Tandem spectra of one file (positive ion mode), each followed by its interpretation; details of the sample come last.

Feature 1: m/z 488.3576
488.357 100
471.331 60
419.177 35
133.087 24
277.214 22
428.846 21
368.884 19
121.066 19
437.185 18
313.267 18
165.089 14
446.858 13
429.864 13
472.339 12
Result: Precursor loses NH3 to 471.331. Low-mass fragments fit 121.066 C8H9O+. RT 7.5 min.

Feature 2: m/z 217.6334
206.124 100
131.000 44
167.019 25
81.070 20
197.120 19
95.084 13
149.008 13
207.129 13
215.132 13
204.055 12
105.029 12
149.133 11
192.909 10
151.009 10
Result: Unknown. RT 8.7 min.

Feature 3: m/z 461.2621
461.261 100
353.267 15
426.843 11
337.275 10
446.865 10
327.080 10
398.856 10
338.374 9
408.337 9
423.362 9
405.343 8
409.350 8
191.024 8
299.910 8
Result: Tentative composition C21H43NaO7P+. Another ion of the same compound would help confirm this. RT 8.7 min.

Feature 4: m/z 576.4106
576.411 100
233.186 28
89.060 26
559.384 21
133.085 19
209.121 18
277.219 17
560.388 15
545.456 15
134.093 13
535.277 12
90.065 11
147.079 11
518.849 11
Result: Precursor loses NH3 to 559.384. The ion is C30H58NO9+. A better scan would help confirm this. RT 7.5 min.

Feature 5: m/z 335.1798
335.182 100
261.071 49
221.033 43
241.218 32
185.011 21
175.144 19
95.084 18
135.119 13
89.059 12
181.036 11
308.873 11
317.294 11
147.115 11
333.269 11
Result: Low-mass fragments fit 89.059 C4H9O2+. Commonly read as 89.059 (polyethylene glycol unit), though other structures fit. RT 10.0 min.

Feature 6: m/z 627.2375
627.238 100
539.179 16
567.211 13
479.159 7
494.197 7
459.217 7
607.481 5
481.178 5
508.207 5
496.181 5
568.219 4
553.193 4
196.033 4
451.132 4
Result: Precursor loses C2H4O2 to 567.211, C6H10O4 to 481.178. RT 11.0 min.

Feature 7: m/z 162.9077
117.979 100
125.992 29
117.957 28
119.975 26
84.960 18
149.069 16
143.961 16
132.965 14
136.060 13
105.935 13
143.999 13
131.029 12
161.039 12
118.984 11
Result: No confident match or formula. RT 10.6 min.

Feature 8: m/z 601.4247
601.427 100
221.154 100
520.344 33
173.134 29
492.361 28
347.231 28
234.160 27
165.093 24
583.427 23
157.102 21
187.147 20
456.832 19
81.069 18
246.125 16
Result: Main product ions: 221.154 C14H21O2+, 157.102 C12H13+. Tentative composition C40H57O4+. RT 10.5 min.

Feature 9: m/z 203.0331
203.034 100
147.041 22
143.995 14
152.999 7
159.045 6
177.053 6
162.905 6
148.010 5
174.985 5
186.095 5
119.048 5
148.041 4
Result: Tentative composition C11H7O4+. RT 8.7 min.

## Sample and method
Organism or sample type: Citrus sinensis
MS platform: maXis 4G
Study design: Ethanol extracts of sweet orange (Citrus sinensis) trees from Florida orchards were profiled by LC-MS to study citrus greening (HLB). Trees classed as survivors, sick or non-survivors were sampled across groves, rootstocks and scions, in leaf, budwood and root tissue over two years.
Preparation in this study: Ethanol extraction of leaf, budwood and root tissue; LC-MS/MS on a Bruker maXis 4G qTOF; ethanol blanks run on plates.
Setting: orchard grove
Health: Sick
Extract: ethanol
Disease rating: 4
Genotype: rootstock 897 (Cleo x Flying Dragon Trifoliate)
Strain: Ruby Red scion
Material: Budwood
Dataset: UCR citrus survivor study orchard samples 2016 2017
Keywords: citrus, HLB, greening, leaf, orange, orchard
